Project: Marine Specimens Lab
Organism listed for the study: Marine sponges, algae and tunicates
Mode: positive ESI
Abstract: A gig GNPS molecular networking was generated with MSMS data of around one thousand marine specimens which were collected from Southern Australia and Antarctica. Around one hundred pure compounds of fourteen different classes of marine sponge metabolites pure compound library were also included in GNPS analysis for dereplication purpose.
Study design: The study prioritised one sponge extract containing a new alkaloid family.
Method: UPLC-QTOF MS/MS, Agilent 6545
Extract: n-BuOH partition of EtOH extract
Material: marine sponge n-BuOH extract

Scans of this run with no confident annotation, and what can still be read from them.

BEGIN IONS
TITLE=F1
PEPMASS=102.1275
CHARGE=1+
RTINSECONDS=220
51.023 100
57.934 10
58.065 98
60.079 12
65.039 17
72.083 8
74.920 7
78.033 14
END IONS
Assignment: C6H16N+; most likely C6H15N as [M+H]+. No structure assigned.

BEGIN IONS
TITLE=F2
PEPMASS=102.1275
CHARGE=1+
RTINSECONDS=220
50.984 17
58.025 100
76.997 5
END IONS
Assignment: Ion formula probably C6H16N+. Some main peaks are unassigned, so the spectrum may be mixed.

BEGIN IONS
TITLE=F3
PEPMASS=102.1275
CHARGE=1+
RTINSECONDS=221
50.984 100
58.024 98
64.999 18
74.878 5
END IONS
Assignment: Ion formula probably C6H16N+. Some main peaks are unassigned, so the spectrum may be mixed.

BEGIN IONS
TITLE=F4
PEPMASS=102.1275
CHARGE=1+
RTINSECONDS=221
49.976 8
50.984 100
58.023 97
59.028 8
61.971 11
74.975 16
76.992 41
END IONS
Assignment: Ion formula probably C6H16N+. Some main peaks are unassigned, so the spectrum may be mixed.

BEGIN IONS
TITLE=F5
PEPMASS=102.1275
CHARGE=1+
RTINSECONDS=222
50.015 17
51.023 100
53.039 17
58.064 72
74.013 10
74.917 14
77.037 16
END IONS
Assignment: C6H16N+; most likely C6H15N as [M+H]+. No structure assigned.

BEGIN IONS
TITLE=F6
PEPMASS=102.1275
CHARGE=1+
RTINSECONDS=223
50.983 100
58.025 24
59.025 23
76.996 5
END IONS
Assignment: Ion formula C6H16N+; adduct and structure open. Some main peaks are unassigned, so the spectrum may be mixed.

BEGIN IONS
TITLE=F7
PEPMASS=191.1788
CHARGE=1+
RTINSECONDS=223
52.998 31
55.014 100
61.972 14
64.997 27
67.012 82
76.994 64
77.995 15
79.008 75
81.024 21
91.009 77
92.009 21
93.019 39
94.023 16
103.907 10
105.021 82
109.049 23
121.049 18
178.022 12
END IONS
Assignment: Ion formula C14H23+; adduct and structure open. A better scan would help confirm this. Some main peaks are unassigned, so the spectrum may be mixed.

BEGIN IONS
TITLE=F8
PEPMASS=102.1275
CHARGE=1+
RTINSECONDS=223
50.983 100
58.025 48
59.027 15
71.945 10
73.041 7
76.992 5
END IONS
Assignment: Ion formula probably C6H16N+. Some main peaks are unassigned, so the spectrum may be mixed.

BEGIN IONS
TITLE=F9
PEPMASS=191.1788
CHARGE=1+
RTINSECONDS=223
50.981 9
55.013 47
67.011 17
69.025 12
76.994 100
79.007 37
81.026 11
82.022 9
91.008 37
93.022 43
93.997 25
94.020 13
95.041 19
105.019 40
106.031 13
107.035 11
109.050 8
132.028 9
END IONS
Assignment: Ion formula C14H23+; adduct and structure open. A better scan would help confirm this. Some main peaks are unassigned, so the spectrum may be mixed.

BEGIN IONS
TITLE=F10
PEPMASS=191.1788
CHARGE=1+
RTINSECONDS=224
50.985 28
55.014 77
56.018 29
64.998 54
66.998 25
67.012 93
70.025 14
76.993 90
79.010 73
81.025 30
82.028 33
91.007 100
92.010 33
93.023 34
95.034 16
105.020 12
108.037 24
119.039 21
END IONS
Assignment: Ion formula C14H23+; adduct and structure open. A better scan would help confirm this. Some main peaks are unassigned, so the spectrum may be mixed.

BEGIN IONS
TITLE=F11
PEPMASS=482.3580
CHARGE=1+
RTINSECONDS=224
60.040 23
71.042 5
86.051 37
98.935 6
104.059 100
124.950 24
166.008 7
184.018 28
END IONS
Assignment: Ion formula C24H53NO6P+; adduct and structure open. A better scan would help confirm this.

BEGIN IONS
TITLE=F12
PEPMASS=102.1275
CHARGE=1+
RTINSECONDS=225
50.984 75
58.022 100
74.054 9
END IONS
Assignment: Ion formula probably C6H16N+. Some main peaks are unassigned, so the spectrum may be mixed.

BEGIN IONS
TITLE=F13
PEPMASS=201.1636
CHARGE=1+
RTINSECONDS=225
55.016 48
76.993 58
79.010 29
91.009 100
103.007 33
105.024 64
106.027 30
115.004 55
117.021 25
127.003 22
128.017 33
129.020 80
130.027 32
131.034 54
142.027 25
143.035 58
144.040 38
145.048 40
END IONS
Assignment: Unassigned.

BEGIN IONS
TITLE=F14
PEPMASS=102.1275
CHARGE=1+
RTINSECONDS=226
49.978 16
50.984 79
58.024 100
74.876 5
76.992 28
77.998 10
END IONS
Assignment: Ion formula probably C6H16N+. Some main peaks are unassigned, so the spectrum may be mixed.

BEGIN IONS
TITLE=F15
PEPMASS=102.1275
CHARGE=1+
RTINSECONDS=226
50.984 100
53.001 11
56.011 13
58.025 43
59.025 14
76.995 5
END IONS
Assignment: Ion formula probably C6H16N+. Some main peaks are unassigned, so the spectrum may be mixed.

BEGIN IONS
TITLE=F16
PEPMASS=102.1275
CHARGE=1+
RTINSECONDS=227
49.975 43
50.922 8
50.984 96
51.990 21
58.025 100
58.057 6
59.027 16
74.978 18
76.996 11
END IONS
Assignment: Ion formula probably C6H16N+. Some main peaks are unassigned, so the spectrum may be mixed.

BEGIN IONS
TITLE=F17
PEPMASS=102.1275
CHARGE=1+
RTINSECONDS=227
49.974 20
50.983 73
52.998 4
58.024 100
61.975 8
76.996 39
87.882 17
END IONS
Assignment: Ion formula probably C6H16N+. Some main peaks are unassigned, so the spectrum may be mixed.

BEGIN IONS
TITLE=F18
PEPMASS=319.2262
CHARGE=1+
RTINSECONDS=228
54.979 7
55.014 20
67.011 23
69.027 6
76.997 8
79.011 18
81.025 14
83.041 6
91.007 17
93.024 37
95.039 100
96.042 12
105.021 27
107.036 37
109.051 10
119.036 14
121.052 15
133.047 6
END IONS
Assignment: Ion formula probably C20H31O3+. A better scan would help confirm this. Some main peaks are unassigned, so the spectrum may be mixed.

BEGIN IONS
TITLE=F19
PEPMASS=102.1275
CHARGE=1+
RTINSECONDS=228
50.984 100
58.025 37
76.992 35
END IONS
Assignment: Ion formula probably C6H16N+. Some main peaks are unassigned, so the spectrum may be mixed.

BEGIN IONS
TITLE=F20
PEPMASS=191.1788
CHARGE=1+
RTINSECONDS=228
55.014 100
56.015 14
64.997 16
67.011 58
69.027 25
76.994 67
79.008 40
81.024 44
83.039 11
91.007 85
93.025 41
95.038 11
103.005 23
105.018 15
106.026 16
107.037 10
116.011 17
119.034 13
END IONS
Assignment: Ion formula C14H23+; adduct and structure open. A better scan would help confirm this. Some main peaks are unassigned, so the spectrum may be mixed.

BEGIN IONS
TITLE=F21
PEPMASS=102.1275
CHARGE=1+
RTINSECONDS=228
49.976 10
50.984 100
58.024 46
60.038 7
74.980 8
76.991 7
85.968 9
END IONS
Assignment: Ion formula probably C6H16N+. Some main peaks are unassigned, so the spectrum may be mixed.

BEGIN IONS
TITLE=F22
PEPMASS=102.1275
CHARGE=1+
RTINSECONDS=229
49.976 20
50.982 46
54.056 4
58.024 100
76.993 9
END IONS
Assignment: Ion formula probably C6H16N+. Some main peaks are unassigned, so the spectrum may be mixed.

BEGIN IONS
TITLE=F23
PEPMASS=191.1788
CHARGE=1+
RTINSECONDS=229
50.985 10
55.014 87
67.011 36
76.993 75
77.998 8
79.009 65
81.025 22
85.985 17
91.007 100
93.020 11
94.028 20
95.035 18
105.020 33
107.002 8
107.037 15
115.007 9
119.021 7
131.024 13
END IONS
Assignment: Ion formula C14H23+; adduct and structure open. A better scan would help confirm this. Some main peaks are unassigned, so the spectrum may be mixed.

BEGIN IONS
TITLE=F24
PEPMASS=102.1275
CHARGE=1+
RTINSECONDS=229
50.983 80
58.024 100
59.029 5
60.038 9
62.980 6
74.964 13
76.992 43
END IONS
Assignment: Ion formula probably C6H16N+. Some main peaks are unassigned, so the spectrum may be mixed.

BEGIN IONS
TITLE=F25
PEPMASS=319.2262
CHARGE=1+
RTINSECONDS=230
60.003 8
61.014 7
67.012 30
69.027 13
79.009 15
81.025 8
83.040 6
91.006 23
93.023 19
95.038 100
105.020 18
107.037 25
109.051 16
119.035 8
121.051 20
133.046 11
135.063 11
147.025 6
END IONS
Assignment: Ion formula probably C20H31O3+. A better scan would help confirm this. Some main peaks are unassigned, so the spectrum may be mixed.
